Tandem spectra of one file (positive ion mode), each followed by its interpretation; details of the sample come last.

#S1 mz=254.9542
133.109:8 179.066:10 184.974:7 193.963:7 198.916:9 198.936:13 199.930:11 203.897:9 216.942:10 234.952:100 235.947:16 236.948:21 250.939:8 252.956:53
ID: Reads as inorganic or metal-containing ion. Estimated probability 0.80. tR 82 s.

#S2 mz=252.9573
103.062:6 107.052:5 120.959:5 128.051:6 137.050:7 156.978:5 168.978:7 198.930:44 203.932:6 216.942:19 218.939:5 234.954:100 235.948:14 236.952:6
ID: Reads as inorganic or metal-containing ion. Estimated probability 0.80. tR 89 s.

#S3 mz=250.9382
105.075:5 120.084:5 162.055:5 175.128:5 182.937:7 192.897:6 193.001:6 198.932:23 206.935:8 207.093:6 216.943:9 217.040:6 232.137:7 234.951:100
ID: Reads as inorganic or metal-containing ion. Estimated probability 0.80. tR 120 s.

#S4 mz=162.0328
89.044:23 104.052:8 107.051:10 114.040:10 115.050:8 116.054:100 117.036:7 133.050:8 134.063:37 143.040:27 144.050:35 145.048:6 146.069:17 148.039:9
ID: Low-mass fragments fit 115.050 C4H7N2O2+. tR 169 s.

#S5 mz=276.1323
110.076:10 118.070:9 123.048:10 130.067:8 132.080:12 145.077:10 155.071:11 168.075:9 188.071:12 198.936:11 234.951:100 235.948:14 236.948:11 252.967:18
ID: Ion formula C14H18N3O3+; adduct and structure open. A better scan would help confirm this. Some main peaks are unassigned, so the spectrum may be mixed. tR 174 s.

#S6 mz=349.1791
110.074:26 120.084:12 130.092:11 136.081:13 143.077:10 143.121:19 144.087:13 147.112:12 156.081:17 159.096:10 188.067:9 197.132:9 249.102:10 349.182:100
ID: Low-mass fragments fit 156.081 C11H10N+, 147.112 C6H15N2O2+. tR 176 s.

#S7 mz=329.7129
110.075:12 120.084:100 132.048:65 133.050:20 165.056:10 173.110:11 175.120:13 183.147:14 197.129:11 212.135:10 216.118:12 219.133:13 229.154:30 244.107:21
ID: No confident match or formula. tR 180 s.

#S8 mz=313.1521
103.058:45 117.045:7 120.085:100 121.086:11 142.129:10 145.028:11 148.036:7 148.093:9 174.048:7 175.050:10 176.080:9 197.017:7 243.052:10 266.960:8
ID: C18H21N2O3+; most likely C18H20N2O3 as [M+H]+. No structure assigned. Some main peaks are unassigned, so the spectrum may be mixed. tR 215 s.

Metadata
Organism or sample type: Mus musculus
Acquired on: maXis 4G
Study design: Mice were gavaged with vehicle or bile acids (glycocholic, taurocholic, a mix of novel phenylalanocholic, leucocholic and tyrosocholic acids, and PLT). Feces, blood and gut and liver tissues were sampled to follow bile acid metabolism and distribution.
Run details: treatment: PLT bile acid gavage; material: feces; extract: methanol-water (7:3)
Dataset: Bile acids gavage experiment
Repository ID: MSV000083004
